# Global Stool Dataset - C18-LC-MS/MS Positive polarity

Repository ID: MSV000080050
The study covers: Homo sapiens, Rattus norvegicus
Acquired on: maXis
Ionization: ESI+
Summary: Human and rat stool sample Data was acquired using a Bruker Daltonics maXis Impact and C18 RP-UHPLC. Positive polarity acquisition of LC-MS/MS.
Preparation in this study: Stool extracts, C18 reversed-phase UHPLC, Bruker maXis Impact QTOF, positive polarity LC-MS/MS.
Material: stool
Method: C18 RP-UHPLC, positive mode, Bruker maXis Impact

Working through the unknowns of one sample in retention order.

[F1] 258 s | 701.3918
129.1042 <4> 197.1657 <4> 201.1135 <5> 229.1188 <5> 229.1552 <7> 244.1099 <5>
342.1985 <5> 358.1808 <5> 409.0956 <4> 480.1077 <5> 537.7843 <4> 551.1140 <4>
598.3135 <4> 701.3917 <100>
Ion formula probably C30H62NaO16+. This scan alone may not settle the call.

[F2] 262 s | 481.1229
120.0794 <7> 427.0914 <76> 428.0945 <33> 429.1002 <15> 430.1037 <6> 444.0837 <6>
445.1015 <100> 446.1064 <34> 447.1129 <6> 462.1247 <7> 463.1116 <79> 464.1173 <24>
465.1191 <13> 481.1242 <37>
Mass differences fit H2O to 463.1116, 2 H2O to 445.1015, 3 H2O to 427.0914. Ranked ion formulas (unconfirmed): C21H21F3N4O4P+ (score 0.11, explains 89%). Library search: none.

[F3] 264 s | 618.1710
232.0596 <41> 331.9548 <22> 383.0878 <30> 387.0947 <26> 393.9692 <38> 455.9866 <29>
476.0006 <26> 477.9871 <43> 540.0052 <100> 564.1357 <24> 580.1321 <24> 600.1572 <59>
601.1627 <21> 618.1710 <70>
Mass differences fit H2O to 600.1572, 3 H2O to 564.1357. Formula: undetermined. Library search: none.

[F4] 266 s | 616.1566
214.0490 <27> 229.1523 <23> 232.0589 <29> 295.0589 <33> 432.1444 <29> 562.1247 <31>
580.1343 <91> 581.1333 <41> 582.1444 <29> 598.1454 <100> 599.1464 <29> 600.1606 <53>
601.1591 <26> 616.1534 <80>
Mass differences fit H2O to 598.1454, 2 H2O to 580.1343, 3 H2O to 562.1247. Ranked ion formulas (unconfirmed): C27H30F3NO10P+ (score 0.25, explains 95%); C32H27FN3O7S+ (score 0.25, explains 95%). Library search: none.

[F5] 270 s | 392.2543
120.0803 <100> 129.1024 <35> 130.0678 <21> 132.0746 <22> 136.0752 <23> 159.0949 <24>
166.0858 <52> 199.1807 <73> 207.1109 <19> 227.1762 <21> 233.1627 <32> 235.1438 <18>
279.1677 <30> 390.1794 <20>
Ion formula probably C21H34N3O4+.
Annotated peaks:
- 120.0803 C8H10N+
- 129.1024 C6H13N2O+
- 136.0752 C8H10NO+
- 166.0858 C9H12NO2+
- 199.1807 C11H23N2O+ loss of C10H11NO3
- 207.1109 C11H15N2O2+ loss of C10H19NO2
- 233.1627 C14H21N2O+ loss of C7H13NO3
- 235.1438 C13H19N2O2+ loss of C8H15NO2
- 279.1677 C15H23N2O3+ loss of C6H11NO
Structure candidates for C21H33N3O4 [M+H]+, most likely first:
- 0.21 Leu-Leu-Phe, CC(C)CC(N)C(=O)NC(CC(C)C)C(=O)NC(Cc1ccccc1)C(=O)O
- 0.79 something else

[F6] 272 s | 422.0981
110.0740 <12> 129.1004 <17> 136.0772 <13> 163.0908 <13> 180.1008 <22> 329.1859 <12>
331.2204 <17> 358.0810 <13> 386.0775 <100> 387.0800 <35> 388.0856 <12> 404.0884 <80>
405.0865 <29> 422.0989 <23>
Mass differences fit 2 H2O to 386.0775, CH2O2 + H2O to 358.0810. Ranked ion formulas (unconfirmed): C19H18F2N3O4S+ (score 0.32, explains 73%). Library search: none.

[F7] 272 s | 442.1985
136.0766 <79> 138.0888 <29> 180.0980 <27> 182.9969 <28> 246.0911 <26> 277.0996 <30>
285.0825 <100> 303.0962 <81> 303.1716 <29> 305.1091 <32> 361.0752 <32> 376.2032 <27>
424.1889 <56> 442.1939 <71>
Ion formula probably C23H28N3O6+. This scan alone may not settle the call.

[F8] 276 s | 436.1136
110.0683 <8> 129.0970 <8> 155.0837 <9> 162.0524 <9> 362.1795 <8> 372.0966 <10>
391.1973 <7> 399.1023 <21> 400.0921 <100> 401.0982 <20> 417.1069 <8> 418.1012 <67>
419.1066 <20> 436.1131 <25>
Ion formula probably C22H18N3O7+.
Annotated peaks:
- 372.0966 C21H14N3O4+ loss of CH2O2 + H2O
- 400.0921 C22H14N3O5+ loss of 2 H2O
- 418.1012 C22H16N3O6+ loss of H2O
- 436.1131 C22H18N3O7+ (precursor)
Structure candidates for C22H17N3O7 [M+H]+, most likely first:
- 0.10 C=C(O)c1cc(Cc2cnc(Cc3cc(C(=O)O)cc(C(=O)O)c3)nn2)cc(C(=O)O)c1
- 0.90 something else

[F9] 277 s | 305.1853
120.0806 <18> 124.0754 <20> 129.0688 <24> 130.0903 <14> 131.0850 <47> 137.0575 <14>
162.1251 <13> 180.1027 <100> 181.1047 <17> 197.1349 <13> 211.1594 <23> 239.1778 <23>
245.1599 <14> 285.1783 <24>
Ion formula probably C17H25N2O3+. Some main peaks are unassigned, so the spectrum may be mixed.

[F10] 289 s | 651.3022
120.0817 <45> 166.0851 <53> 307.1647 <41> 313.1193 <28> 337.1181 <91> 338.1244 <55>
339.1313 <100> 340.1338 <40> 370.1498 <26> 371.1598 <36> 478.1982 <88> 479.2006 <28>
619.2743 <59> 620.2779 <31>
C34H43N4O9+; most likely C34H42N4O9 as [M+H]+. No structure assigned. Likely class: Tetrapyrroles and derivatives. This scan alone may not settle the call.
Annotated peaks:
- 166.0851 C9H12NO2+
- 307.1647 C16H23N2O4+
- 337.1181 C19H17N2O4+
- 339.1313 C19H19N2O4+
- 370.1498 C17H24NO8+
- 371.1598 C20H23N2O5+
- 619.2743 C33H39N4O8+ loss of CH4O
- 620.2779 C33H40N4O8+•
Structure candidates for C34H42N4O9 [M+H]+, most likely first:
- 0.14 COC(=O)C1C(=O)c2c([nH]c(CC3NC(=O)C(C)=C3CCO)c2C)C1c1[nH]c(CC2NC(=O)C(CCO)=C2C)c(C)c1CCC(=O)O (in silico)
- 0.86 something else

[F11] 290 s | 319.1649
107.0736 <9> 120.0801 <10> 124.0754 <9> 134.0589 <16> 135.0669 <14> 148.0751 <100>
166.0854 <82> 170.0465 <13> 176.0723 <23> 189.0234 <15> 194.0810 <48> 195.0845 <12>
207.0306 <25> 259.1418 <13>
C17H23N2O4+; most likely C17H22N2O4 as [M+H]+. No structure assigned.
Annotated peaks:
- 120.0801 C8H10N+ loss of C9H13NO4
- 124.0754 C7H10NO+ loss of C10H13NO3
- 134.0589 C8H8NO+ loss of C9H15NO3
- 135.0669 C8H9NO+•
- 148.0751 C9H10NO+ loss of C8H13NO3
- 166.0854 C9H12NO2+ loss of C8H11NO2
- 170.0465 C10H6N2O+•
- 194.0810 C10H12NO3+ loss of C7H11NO
- 259.1418 C15H19N2O2+ loss of C2H4O2

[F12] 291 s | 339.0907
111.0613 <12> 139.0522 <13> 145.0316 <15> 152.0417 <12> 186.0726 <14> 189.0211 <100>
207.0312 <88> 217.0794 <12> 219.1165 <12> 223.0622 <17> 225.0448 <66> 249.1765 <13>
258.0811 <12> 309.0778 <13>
Likely siloxane background ion. This scan alone may not settle the call.

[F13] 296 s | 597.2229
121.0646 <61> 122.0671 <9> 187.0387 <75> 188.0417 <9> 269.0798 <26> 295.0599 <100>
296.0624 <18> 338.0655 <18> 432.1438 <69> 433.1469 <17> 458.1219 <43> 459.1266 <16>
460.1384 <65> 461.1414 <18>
Tentatively Cannabisin B, O=C(NCCc1ccc(O)cc1)C1=Cc2cc(O)c(O)cc2C(c2ccc(O)c(O)c2)C1C(=O)NCCc1ccc(O)cc1 (C34H32N2O8, [M+H]+).
Annotated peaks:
- 121.0646 C8H9O+
- 187.0387 C11H7O3+
- 269.0798 C16H13O4+
- 295.0599 C17H11O5+
- 338.0655 C18H12NO6+
- 432.1438 C25H22NO6+ loss of C9H11NO2
- 458.1219 C26H20NO7+ loss of C8H13NO
- 460.1384 C26H22NO7+ loss of C8H11NO
Structure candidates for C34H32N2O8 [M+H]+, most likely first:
- 0.50 Cannabisin B, O=C(NCCc1ccc(O)cc1)C1=Cc2cc(O)c(O)cc2C(c2ccc(O)c(O)c2)C1C(=O)NCCc1ccc(O)cc1
- 0.05 O=C(C=C1c2ccc(O)c(O)c2C(c2ccc(O)c(O)c2)C1C(=O)NCCc1ccc(O)cc1)NCCc1ccc(O)cc1
- 0.04 O=C(C=C1c2cc(O)c(O)cc2C(c2ccc(O)c(O)c2)C1C(=O)NCCc1ccc(O)cc1)NCCc1ccc(O)cc1
- 0.03 O=C(NCCc1ccc(O)cc1)C1C(=Cc2ccc(O)c(O)c2)C(=O)N(CCc2ccc(O)cc2)C1c1ccc(O)c(O)c1
- 0.38 something else

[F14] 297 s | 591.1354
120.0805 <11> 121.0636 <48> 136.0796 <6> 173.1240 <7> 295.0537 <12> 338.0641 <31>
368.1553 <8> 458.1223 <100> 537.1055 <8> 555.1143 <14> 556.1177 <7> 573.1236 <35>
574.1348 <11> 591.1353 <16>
Mass differences fit H2O to 573.1236, 2 H2O to 555.1143. Small ions: 120.0805 C8H10N+. Formula: undetermined. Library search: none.

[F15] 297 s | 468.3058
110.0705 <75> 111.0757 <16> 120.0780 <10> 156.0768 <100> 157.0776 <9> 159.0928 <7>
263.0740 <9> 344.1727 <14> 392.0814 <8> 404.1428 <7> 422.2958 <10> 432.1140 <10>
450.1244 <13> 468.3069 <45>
Ion formula probably C24H42N3O6+. Likely class: Carboxylic acids and derivatives.
Annotated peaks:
- 110.0705 C5H8N3+
- 156.0768 C6H10N3O2+
- 468.3069 C24H42N3O6+ (precursor)

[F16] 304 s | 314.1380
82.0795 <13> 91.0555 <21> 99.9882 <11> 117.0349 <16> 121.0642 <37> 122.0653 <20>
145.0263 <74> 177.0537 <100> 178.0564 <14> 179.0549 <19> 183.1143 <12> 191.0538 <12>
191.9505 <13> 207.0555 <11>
Ion formula C18H20NO4+; adduct and structure open. Some main peaks are unassigned, so the spectrum may be mixed.

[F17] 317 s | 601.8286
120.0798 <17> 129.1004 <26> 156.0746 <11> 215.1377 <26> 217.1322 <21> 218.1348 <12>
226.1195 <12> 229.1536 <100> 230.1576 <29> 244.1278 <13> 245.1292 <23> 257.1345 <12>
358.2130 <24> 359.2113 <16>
Small ions: 120.0798 C8H10N+. Formula: undetermined. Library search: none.

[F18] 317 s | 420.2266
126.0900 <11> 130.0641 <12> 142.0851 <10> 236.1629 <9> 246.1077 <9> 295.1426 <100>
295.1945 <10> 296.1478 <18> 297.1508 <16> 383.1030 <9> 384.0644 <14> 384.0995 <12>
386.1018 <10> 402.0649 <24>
Ion formula probably C25H30N3O3+. This scan alone may not settle the call.
Annotated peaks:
- 126.0900 C7H12NO+
- 130.0641 C9H8N+
- 142.0851 C7H12NO2+
- 236.1629 C14H22NO2+ loss of C11H8N2O
- 295.1426 C18H19N2O2+ loss of C7H11NO
- 297.1508 C22H19N+•

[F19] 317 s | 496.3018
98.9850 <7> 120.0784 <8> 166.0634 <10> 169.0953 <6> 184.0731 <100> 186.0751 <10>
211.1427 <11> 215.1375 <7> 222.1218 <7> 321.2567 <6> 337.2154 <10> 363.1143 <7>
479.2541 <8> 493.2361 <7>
Ion formula probably C23H47NO8P+. Likely class: Glycerophospholipids.
Annotated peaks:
- 166.0634 C12H8N+
- 184.0731 C5H15NO4P+

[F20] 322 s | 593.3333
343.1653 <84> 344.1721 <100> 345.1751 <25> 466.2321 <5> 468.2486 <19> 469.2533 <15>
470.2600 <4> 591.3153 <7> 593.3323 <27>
C33H45N4O6+; most likely C33H44N4O6 as [M+H]+. No structure assigned. Likely class: Tetrapyrroles and derivatives.
Annotated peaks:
- 343.1653 C19H23N2O4+
- 466.2321 C26H32N3O5+ loss of C7H13NO
- 469.2533 C28H37O6+ loss of C5H8N4
- 470.2600 C26H36N3O5+ loss of C7H9NO
- 593.3323 C33H45N4O6+ (precursor)
Structure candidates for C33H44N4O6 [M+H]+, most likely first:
- 0.12 CCC1=C(C)C(=O)NC1CC1=NC(=Cc2[nH]c(CC3NC(=O)C(CC)C3C)c(C)c2CCC(=O)O)C(CCC(=O)O)=C1C (in silico)
- 0.04 CCC=C(C)C(Cc1[nH]c(C=C2N=C(CC3NC(=O)C(C)=C3CC)C(C)=C2CCC(=O)O)c(CCC(=O)O)c1C)NC=O
- 0.84 something else

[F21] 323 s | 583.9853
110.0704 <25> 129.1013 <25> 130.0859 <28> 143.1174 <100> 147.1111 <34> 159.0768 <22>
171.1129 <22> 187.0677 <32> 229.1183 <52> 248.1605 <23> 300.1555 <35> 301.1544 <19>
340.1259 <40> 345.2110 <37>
Small ions: 147.1111 C6H15N2O2+, 110.0704 C5H8N3+. Formula: undetermined. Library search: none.

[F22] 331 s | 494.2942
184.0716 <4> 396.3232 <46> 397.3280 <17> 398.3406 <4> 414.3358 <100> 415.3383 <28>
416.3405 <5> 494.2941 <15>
C27H44NO5S+; most likely C27H43NO5S as [M+H]+. No structure assigned.
Annotated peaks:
- 396.3232 C27H42NO+ loss of H2O4S
- 398.3406 C27H44NO+ loss of O4S
- 414.3358 C27H44NO2+ loss of SO3
- 494.2941 C27H44NO5S+ (precursor)

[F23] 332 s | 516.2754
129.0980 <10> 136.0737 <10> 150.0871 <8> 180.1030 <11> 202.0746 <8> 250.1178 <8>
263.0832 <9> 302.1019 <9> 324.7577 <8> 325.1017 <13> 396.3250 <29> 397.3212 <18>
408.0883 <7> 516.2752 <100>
Ion formula probably C27H43NNaO5S+. Another ion of the same compound would help confirm this.

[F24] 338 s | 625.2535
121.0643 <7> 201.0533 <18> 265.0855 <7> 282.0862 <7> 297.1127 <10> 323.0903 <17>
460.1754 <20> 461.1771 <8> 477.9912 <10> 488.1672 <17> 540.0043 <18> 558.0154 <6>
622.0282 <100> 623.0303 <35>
C36H37N2O8+; most likely C36H36N2O8 as [M+H]+. No structure assigned. Some main peaks are unassigned, so the spectrum may be mixed.

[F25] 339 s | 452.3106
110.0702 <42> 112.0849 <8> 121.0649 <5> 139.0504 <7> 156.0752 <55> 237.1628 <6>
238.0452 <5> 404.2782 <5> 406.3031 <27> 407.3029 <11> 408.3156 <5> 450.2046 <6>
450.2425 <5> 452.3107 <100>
Ion formula probably C24H42N3O5+.
Annotated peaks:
- 110.0702 C5H8N3+
- 121.0649 C8H9O+
- 139.0504 C6H7N2O2+
- 156.0752 C6H10N3O2+
- 237.1628 C18H21+
- 406.3031 C23H40N3O3+ loss of CH2O2
- 452.3107 C24H42N3O5+ (precursor)
Structure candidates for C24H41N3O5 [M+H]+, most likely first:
- 0.12 O=C(O)CCCCCCCCCCCCCCCCC(=O)NC(Cc1cnc[nH]1)C(=O)O (in silico)
- 0.88 something else

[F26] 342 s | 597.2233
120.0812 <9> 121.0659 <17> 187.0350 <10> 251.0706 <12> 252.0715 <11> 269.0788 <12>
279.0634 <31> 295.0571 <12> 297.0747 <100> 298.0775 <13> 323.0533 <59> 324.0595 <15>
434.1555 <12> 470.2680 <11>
[M+H]+ of C34H32N2O8; a weak lead is O=C(C=Cc1cc(O)c2c(c1)C(C(=O)NCCc1ccc(O)cc1)C(c1ccc(O)c(O)c1)O2)NCCc1ccc(O)cc1 or something close to it.
Annotated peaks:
- 120.0812 C8H10N+
- 187.0350 C6H7N2O5+
- 251.0706 C16H11O3+
- 252.0715 C8H14NO8+
- 269.0788 C16H13O4+
- 279.0634 C17H11O4+
- 295.0571 C17H11O5+
- 297.0747 C17H13O5+
- 323.0533 C18H11O6+
- 434.1555 C25H24NO6+ loss of C9H9NO2
Structure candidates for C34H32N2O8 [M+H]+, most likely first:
- 0.40 O=C(C=Cc1cc(O)c2c(c1)C(C(=O)NCCc1ccc(O)cc1)C(c1ccc(O)c(O)c1)O2)NCCc1ccc(O)cc1
- 0.60 something else

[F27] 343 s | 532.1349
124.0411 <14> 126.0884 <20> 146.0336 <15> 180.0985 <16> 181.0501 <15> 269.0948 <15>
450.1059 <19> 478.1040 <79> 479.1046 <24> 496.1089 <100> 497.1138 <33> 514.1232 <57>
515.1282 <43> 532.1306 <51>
Mass differences fit H2O to 514.1232, 3 H2O to 478.1040. Formula: undetermined. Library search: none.

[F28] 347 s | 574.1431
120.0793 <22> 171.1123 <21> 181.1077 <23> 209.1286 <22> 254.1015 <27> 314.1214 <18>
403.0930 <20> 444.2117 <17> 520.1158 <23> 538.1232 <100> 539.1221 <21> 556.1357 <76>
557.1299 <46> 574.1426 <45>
Mass differences fit 2 H2O to 538.1232. Formula: undetermined. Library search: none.

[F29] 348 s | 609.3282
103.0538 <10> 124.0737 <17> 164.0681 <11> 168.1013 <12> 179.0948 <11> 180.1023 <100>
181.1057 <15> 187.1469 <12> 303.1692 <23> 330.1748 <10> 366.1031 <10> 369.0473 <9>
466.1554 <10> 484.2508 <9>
C33H45N4O7+; most likely C33H44N4O7 as [M+H]+. No structure assigned. Likely class: Tetrapyrroles and derivatives. This scan alone may not settle the call.
Annotated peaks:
- 103.0538 C8H7+
- 124.0737 C5H8N4+•
- 168.1013 C9H14NO2+
- 180.1023 C10H14NO2+
- 187.1469 C14H19+
- 303.1692 C17H23N2O3+
- 369.0473 C16H9N4O7+
Structure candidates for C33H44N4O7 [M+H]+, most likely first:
- 0.22 CCC1=C(C)C(Cc2[nH]c(Cc3[nH]c(CC4NC(=O)C(C)=C4CCO)c(C)c3CCC(=O)O)c(CCC(=O)O)c2C)NC1=O
- 0.03 CC=C1C(=O)NC(Cc2[nH]c(Cc3[nH]c(=CC4NC(=O)C(C)C4CC)c(=CO)c3CCC(=O)O)c(CCC(=O)O)c2C)C1C
- 0.03 CCC1C(=O)NC(Cc2[nH]c(Cc3[nH]c(C=C4NC(=O)C(C)C4CC)c(C)c3CCC(=O)O)c(CCC(=O)O)c2C)C1=CO
- 0.72 something else
